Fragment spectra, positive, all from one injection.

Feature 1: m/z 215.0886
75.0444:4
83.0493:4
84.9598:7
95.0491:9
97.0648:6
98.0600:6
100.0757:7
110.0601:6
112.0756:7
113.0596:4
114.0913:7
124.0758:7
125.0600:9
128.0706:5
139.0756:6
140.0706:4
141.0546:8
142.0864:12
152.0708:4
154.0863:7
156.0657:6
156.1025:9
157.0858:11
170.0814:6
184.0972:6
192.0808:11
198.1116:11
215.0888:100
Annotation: Low-mass fragments fit 75.0444 C3H7O2+. Eluted at 145 s.

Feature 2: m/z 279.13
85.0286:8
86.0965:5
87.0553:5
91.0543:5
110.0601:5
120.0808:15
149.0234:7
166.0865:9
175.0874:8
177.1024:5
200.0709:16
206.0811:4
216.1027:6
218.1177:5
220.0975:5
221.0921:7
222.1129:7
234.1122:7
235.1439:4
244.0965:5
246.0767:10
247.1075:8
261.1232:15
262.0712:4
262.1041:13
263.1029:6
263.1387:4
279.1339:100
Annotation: Low-mass fragments fit 120.0808 C8H10N+, 91.0543 C7H7+, 87.0553 C3H7N2O+, 86.0965 C5H12N+, 85.0286 C4H5O2+. Eluted at 147 s.

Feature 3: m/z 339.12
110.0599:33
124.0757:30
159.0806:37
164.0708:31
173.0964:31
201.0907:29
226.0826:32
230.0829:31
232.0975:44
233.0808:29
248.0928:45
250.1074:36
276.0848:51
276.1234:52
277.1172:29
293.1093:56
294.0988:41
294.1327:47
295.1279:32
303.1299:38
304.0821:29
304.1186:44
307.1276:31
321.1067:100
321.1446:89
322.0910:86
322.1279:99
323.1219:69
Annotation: Unassigned. Eluted at 148 s.

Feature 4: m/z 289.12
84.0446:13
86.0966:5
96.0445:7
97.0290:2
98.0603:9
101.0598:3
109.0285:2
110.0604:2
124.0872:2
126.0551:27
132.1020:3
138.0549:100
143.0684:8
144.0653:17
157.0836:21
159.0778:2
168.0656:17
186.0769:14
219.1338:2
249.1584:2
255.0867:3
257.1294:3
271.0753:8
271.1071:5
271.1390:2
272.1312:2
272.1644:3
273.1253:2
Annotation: Low-mass fragments fit 144.0653 C6H10NO3+, 86.0966 C5H12N+, 84.0446 C4H6NO+. Eluted at 144 s.

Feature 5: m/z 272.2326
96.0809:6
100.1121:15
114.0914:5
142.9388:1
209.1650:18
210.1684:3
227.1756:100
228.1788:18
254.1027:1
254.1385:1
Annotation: Low-mass fragments fit 100.1121 C6H14N+, 96.0809 C6H10N+. Eluted at 148 s.

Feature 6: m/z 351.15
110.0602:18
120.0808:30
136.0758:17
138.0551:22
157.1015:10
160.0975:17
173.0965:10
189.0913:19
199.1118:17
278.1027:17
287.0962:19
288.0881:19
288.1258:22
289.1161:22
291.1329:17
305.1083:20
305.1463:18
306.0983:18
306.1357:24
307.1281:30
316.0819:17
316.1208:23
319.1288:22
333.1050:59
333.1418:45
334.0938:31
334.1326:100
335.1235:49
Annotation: Probably not a sample metabolite as such: calcium adduct ion, CaC12H29N3O4S+. Confidence 0.51. Eluted at 147 s.

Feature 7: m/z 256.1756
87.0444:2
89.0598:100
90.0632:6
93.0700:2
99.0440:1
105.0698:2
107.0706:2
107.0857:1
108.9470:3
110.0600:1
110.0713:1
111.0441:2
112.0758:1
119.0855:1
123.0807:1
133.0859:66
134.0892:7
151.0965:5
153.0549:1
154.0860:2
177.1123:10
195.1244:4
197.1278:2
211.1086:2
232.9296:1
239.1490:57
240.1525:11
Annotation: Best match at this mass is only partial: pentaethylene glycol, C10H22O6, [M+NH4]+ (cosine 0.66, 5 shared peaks). Eluted at 144 s.

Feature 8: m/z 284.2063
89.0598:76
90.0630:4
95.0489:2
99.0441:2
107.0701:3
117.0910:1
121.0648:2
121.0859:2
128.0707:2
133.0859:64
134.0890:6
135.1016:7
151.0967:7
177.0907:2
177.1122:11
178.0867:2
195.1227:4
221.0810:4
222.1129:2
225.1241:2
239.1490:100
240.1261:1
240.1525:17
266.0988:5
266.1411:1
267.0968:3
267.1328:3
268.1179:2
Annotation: Low-mass fragments fit 135.1016 C6H15O3+. Eluted at 144 s.

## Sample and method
Source given for the study: environmental samples
MS platform: Q Exactive
Preparation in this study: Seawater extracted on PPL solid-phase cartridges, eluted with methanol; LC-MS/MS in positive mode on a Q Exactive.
Material: seawater dissolved organic matter
Method: positive mode
Extract: PPL solid-phase extraction
Study: Marine DOM Hawaii K-Bay Survey
Tags: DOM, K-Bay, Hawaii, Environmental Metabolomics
